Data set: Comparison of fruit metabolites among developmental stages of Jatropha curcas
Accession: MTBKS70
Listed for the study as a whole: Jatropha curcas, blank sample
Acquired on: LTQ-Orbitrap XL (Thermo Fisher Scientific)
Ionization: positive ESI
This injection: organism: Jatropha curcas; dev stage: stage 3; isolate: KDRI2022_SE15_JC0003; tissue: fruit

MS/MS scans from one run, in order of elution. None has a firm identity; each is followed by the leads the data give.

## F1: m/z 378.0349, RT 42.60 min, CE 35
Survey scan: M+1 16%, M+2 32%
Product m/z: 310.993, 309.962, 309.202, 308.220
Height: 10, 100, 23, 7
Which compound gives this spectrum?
Likely inorganic or metal-containing ion. This scan alone may not settle the call.

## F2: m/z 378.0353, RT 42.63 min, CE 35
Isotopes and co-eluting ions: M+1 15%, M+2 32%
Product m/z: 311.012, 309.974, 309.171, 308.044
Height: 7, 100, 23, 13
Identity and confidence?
Likely inorganic or metal-containing ion. This scan alone may not settle the call.

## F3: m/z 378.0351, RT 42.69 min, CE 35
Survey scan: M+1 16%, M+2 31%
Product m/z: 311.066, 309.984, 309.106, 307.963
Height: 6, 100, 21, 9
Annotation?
Likely inorganic or metal-containing ion.

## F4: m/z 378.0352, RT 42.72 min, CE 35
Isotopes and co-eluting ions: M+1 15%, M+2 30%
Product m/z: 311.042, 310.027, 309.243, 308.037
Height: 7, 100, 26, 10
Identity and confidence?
Likely inorganic or metal-containing ion. This scan alone may not settle the call.

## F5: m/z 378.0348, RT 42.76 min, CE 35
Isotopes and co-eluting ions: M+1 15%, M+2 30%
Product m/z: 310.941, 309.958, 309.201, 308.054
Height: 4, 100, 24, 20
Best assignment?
Likely inorganic or metal-containing ion. This scan alone may not settle the call.

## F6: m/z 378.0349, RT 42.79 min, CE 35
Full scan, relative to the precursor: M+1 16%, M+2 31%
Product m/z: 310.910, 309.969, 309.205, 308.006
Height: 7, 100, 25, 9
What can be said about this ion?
Likely inorganic or metal-containing ion.

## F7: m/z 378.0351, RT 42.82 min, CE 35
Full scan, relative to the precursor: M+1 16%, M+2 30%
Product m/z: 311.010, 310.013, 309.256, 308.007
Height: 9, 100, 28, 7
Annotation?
Likely inorganic or metal-containing ion. This scan alone may not settle the call.

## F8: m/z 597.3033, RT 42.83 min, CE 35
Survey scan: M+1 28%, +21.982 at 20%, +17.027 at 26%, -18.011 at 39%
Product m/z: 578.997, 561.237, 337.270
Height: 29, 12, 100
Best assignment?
Best ion formula, uncertain: C27H50O12P+.

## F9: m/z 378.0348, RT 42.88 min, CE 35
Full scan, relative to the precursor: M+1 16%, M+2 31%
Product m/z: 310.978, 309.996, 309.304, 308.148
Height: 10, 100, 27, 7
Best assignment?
Likely inorganic or metal-containing ion. This scan alone may not settle the call.

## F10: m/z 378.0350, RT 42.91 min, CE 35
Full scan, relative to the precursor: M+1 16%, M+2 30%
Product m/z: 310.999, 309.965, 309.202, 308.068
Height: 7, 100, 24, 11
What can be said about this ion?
Likely inorganic or metal-containing ion.

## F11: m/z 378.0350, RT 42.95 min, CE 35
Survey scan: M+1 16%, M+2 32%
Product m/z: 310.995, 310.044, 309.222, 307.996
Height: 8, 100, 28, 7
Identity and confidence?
Likely inorganic or metal-containing ion. This scan alone may not settle the call.

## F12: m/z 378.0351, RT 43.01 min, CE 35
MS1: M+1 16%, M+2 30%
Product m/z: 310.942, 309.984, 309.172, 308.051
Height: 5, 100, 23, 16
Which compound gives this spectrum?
Likely inorganic or metal-containing ion. This scan alone may not settle the call.

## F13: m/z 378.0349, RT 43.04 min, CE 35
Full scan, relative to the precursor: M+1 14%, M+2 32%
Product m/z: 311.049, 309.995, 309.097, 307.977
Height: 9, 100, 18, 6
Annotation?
Likely inorganic or metal-containing ion. This scan alone may not settle the call.

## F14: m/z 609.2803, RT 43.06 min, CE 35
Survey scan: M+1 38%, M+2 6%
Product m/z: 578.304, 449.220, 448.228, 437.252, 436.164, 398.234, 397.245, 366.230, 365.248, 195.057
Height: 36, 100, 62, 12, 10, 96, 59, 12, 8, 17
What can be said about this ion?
[M+H]+ of C33H40N2O9; best candidate, uncertain: Reserpine, COC(=O)C1C2CC3c4[nH]c5cc(OC)ccc5c4CCN3CC2CC(OC(=O)c2cc(OC)c(OC)c(OC)c2)C1OC. This scan alone may not settle the call.
Ranked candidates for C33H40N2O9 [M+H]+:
Reserpine, COC(=O)C1C2CC3c4[nH]c5cc(OC)ccc5c4CCN3CC2CC(OC(=O)c2cc(OC)c(OC)c(OC)c2)C1OC (0.58)
Methoserpidine, COC(=O)C1C2CC3c4[nH]c5ccc(OC)cc5c4CCN3CC2CC(OC(=O)c2cc(OC)c(OC)c(OC)c2)C1OC (0.06)
other (0.36)
Peaks:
448.228: C31H30NO2+
365.248: C25H33O2+

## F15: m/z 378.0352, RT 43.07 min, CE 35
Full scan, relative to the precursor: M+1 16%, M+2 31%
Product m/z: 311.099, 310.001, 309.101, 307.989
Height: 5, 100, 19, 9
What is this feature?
Likely inorganic or metal-containing ion. This scan alone may not settle the call.

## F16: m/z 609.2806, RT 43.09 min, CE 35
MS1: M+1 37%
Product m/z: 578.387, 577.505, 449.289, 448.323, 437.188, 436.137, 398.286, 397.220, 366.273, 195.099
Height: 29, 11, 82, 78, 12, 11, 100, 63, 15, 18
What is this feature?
[M+H]+ of C33H40N2O9; best candidate, uncertain: Reserpine, COC(=O)C1C2CC3c4[nH]c5cc(OC)ccc5c4CCN3CC2CC(OC(=O)c2cc(OC)c(OC)c(OC)c2)C1OC. This scan alone may not settle the call.
Ranked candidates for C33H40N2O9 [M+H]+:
Reserpine, COC(=O)C1C2CC3c4[nH]c5cc(OC)ccc5c4CCN3CC2CC(OC(=O)c2cc(OC)c(OC)c(OC)c2)C1OC (0.58)
Methoserpidine, COC(=O)C1C2CC3c4[nH]c5ccc(OC)cc5c4CCN3CC2CC(OC(=O)c2cc(OC)c(OC)c(OC)c2)C1OC (0.06)
other (0.36)
Peaks:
437.188: C21H29N2O8+
436.137: C24H22NO7+
398.286: C29H36N+
195.099: C6H15N2O5+

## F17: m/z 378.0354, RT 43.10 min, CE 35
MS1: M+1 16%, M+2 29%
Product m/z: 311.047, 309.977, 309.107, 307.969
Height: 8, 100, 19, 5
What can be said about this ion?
Likely inorganic or metal-containing ion.

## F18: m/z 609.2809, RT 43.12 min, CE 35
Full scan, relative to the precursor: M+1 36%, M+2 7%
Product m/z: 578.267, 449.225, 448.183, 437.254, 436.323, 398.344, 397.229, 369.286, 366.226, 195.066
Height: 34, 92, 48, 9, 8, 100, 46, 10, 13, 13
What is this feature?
Best ion formula, uncertain: C33H41N2O9+. This scan alone may not settle the call.
Peaks:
397.229: C27H29N2O+
366.226: C20H32NO5+
195.066: C10H11O4+

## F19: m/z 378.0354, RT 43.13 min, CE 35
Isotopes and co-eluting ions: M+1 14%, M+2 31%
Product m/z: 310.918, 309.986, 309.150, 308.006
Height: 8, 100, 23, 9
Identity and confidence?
Likely inorganic or metal-containing ion. This scan alone may not settle the call.

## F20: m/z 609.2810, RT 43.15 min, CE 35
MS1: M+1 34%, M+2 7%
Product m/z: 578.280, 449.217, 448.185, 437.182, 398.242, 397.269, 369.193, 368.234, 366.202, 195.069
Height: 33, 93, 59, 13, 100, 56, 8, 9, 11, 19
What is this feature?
[M+H]+ of C33H40N2O9; best candidate, uncertain: Reserpine, COC(=O)C1C2CC3c4[nH]c5cc(OC)ccc5c4CCN3CC2CC(OC(=O)c2cc(OC)c(OC)c(OC)c2)C1OC. This scan alone may not settle the call.
Ranked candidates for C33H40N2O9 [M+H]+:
Reserpine, COC(=O)C1C2CC3c4[nH]c5cc(OC)ccc5c4CCN3CC2CC(OC(=O)c2cc(OC)c(OC)c(OC)c2)C1OC (0.58)
Methoserpidine, COC(=O)C1C2CC3c4[nH]c5ccc(OC)cc5c4CCN3CC2CC(OC(=O)c2cc(OC)c(OC)c(OC)c2)C1OC (0.06)
other (0.36)
Peaks:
449.217: C24H33O8+
437.182: C22H29O9+

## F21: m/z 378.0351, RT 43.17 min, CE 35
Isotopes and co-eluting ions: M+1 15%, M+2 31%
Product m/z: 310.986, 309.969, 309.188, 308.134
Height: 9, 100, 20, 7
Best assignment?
Likely inorganic or metal-containing ion. This scan alone may not settle the call.

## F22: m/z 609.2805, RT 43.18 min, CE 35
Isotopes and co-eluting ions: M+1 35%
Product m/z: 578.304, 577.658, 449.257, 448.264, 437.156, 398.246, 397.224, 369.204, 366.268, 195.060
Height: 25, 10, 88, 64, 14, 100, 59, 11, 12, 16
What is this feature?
[M+H]+ of C33H40N2O9; best candidate, uncertain: Reserpine, COC(=O)C1C2CC3c4[nH]c5cc(OC)ccc5c4CCN3CC2CC(OC(=O)c2cc(OC)c(OC)c(OC)c2)C1OC. This scan alone may not settle the call.
Ranked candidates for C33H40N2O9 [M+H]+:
Reserpine, COC(=O)C1C2CC3c4[nH]c5cc(OC)ccc5c4CCN3CC2CC(OC(=O)c2cc(OC)c(OC)c(OC)c2)C1OC (0.58)
Methoserpidine, COC(=O)C1C2CC3c4[nH]c5ccc(OC)cc5c4CCN3CC2CC(OC(=O)c2cc(OC)c(OC)c(OC)c2)C1OC (0.18)
other (0.24)
Peaks:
448.264: C32H34NO+
398.246: C28H32NO+
195.060: C5H11N2O6+

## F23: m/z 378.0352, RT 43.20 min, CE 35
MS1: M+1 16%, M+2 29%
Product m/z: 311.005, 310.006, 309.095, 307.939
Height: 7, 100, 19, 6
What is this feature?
Likely inorganic or metal-containing ion. This scan alone may not settle the call.

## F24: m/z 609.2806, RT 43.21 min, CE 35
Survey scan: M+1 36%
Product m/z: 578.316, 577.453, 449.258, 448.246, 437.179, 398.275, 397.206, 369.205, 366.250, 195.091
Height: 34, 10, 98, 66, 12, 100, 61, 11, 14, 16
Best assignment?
Best ion formula, uncertain: C33H41N2O9+. This scan alone may not settle the call.
Peaks:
448.246: C28H34NO4+
437.179: C22H29O9+
195.091: C13H11N2+

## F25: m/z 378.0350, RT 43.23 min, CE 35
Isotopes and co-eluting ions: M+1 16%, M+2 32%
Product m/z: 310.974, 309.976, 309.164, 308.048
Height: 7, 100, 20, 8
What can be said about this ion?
Likely inorganic or metal-containing ion. This scan alone may not settle the call.

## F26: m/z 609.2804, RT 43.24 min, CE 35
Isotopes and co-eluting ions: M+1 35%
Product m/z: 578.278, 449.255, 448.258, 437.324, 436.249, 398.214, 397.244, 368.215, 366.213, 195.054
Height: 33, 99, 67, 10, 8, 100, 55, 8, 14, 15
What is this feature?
[M+H]+ of C33H40N2O9; best candidate, uncertain: Reserpine, COC(=O)C1C2CC3c4[nH]c5cc(OC)ccc5c4CCN3CC2CC(OC(=O)c2cc(OC)c(OC)c(OC)c2)C1OC. This scan alone may not settle the call.
Ranked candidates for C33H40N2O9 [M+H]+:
Reserpine, COC(=O)C1C2CC3c4[nH]c5cc(OC)ccc5c4CCN3CC2CC(OC(=O)c2cc(OC)c(OC)c(OC)c2)C1OC (0.58)
Methoserpidine, COC(=O)C1C2CC3c4[nH]c5ccc(OC)cc5c4CCN3CC2CC(OC(=O)c2cc(OC)c(OC)c(OC)c2)C1OC (0.18)
other (0.24)
Peaks:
436.249: C27H34NO4+
366.213: C16H32NO8+
195.054: C12H7N2O+

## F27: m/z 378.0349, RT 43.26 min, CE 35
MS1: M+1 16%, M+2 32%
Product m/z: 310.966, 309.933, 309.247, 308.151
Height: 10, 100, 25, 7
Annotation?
Likely inorganic or metal-containing ion.

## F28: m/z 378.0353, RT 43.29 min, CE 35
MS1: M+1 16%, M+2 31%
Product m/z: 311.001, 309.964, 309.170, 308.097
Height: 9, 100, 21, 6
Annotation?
Likely inorganic or metal-containing ion. This scan alone may not settle the call.

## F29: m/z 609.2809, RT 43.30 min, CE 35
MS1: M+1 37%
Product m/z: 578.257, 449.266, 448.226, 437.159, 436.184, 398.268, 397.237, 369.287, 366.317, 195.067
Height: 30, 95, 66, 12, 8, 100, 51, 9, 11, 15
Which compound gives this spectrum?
[M+H]+ of C33H40N2O9; best candidate, uncertain: Reserpine, COC(=O)C1C2CC3c4[nH]c5cc(OC)ccc5c4CCN3CC2CC(OC(=O)c2cc(OC)c(OC)c(OC)c2)C1OC. This scan alone may not settle the call.
Ranked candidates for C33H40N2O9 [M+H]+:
Reserpine, COC(=O)C1C2CC3c4[nH]c5cc(OC)ccc5c4CCN3CC2CC(OC(=O)c2cc(OC)c(OC)c(OC)c2)C1OC (0.58)
Methoserpidine, COC(=O)C1C2CC3c4[nH]c5ccc(OC)cc5c4CCN3CC2CC(OC(=O)c2cc(OC)c(OC)c(OC)c2)C1OC (0.18)
other (0.24)
Peaks:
448.226: C31H30NO2+
398.268: C25H36NO3+

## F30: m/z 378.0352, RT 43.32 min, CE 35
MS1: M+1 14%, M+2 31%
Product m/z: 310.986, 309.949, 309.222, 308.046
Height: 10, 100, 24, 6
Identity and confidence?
Likely inorganic or metal-containing ion. This scan alone may not settle the call.

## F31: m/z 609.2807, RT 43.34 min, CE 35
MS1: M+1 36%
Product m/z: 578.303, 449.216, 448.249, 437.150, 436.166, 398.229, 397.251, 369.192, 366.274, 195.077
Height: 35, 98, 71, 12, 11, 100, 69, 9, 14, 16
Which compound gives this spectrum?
[M+H]+ of C33H40N2O9; best candidate, uncertain: Reserpine, COC(=O)C1C2CC3c4[nH]c5cc(OC)ccc5c4CCN3CC2CC(OC(=O)c2cc(OC)c(OC)c(OC)c2)C1OC. This scan alone may not settle the call.
Ranked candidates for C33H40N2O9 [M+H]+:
Reserpine, COC(=O)C1C2CC3c4[nH]c5cc(OC)ccc5c4CCN3CC2CC(OC(=O)c2cc(OC)c(OC)c(OC)c2)C1OC (0.58)
Methoserpidine, COC(=O)C1C2CC3c4[nH]c5ccc(OC)cc5c4CCN3CC2CC(OC(=O)c2cc(OC)c(OC)c(OC)c2)C1OC (0.18)
other (0.24)
Peaks:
449.216: C24H33O8+
448.249: C28H34NO4+
369.192: C19H29O7+
195.077: C9H11N2O3+

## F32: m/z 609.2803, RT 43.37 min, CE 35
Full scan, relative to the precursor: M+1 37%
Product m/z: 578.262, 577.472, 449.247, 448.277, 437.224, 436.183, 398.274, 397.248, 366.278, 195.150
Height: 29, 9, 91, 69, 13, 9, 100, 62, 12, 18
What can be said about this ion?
[M+H]+ of C33H40N2O9; best candidate, uncertain: Reserpine, COC(=O)C1C2CC3c4[nH]c5cc(OC)ccc5c4CCN3CC2CC(OC(=O)c2cc(OC)c(OC)c(OC)c2)C1OC. This scan alone may not settle the call.
Ranked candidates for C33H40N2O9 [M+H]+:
Reserpine, COC(=O)C1C2CC3c4[nH]c5cc(OC)ccc5c4CCN3CC2CC(OC(=O)c2cc(OC)c(OC)c(OC)c2)C1OC (0.58)
Methoserpidine, COC(=O)C1C2CC3c4[nH]c5ccc(OC)cc5c4CCN3CC2CC(OC(=O)c2cc(OC)c(OC)c(OC)c2)C1OC (0.18)
other (0.24)
Peaks:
437.224: C22H33N2O7+
397.248: C24H33N2O3+
366.278: C25H36NO+
195.150: C11H19N2O+

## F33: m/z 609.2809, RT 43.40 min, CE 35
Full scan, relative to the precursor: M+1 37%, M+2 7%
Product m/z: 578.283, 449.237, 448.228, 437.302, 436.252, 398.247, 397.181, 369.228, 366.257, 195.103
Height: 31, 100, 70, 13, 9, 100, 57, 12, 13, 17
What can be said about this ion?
[M+H]+ of C33H40N2O9; best candidate, uncertain: Reserpine, COC(=O)C1C2CC3c4[nH]c5cc(OC)ccc5c4CCN3CC2CC(OC(=O)c2cc(OC)c(OC)c(OC)c2)C1OC. This scan alone may not settle the call.
Ranked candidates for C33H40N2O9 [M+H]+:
Reserpine, COC(=O)C1C2CC3c4[nH]c5cc(OC)ccc5c4CCN3CC2CC(OC(=O)c2cc(OC)c(OC)c(OC)c2)C1OC (0.58)
Methoserpidine, COC(=O)C1C2CC3c4[nH]c5ccc(OC)cc5c4CCN3CC2CC(OC(=O)c2cc(OC)c(OC)c(OC)c2)C1OC (0.18)
other (0.24)
Peaks:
448.228: C31H30NO2+
398.247: C28H32NO+
397.181: C27H25O3+
369.228: C20H33O6+
195.103: C11H15O3+

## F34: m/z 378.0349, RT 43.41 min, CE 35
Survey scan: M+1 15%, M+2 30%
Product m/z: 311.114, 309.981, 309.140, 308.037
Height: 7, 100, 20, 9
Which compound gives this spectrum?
Likely inorganic or metal-containing ion.
